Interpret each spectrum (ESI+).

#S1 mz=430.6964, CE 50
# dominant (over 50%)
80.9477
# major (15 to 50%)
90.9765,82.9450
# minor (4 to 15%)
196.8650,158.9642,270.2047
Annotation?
Reads as inorganic or metal-containing ion. Confidence 0.80. RT 505 s.

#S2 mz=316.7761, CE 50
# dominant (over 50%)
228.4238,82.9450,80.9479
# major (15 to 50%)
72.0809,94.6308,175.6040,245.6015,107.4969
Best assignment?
Reads as inorganic or metal-containing ion. This scan alone may not settle the call. Confidence 0.78. RT 505 s.

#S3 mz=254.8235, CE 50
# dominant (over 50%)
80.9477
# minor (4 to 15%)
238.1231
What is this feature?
Reads as inorganic or metal-containing ion. Confidence 0.80. RT 505 s.

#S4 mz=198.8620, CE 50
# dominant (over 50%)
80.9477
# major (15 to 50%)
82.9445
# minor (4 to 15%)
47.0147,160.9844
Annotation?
Reads as inorganic or metal-containing ion. Confidence 0.65. RT 505 s.

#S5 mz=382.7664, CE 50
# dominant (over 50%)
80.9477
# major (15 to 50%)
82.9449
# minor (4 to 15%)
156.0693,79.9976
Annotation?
Reads as inorganic or metal-containing ion. Confidence 0.65. RT 505 s.

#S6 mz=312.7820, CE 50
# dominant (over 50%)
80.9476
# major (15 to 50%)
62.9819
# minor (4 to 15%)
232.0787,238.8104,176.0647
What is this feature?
Reads as inorganic or metal-containing ion. Confidence 0.80. RT 505 s.

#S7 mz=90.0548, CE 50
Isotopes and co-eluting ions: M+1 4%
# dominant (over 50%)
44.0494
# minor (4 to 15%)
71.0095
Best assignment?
Likely formula C3H7NO2 ([M+H]+, ion C3H8NO2+). This scan alone may not settle the call. Confidence 0.78. RT 506 s.
Fragment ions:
44.0494 C2H6N+ loss of CH2O2
Possible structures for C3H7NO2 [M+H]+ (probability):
Alanine, CC(N)C(=O)O (0.31)
beta-Alanine, NCCC(=O)O (0.03)
Sarcosine, CNCC(=O)O (0.03)
none of these (0.63)

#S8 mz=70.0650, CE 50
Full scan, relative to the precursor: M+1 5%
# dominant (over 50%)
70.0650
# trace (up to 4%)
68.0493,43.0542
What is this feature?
Composition C4H8N+; not identified further. May be an in-source fragment. RT 506 s.

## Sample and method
Species: Escherichia coli
MS platform: Thermo Orbitrap Exploris 240
Time: 2 h
Strain: clinical isolate
Material: culture supernatant
Dose: 4x MIC
Study: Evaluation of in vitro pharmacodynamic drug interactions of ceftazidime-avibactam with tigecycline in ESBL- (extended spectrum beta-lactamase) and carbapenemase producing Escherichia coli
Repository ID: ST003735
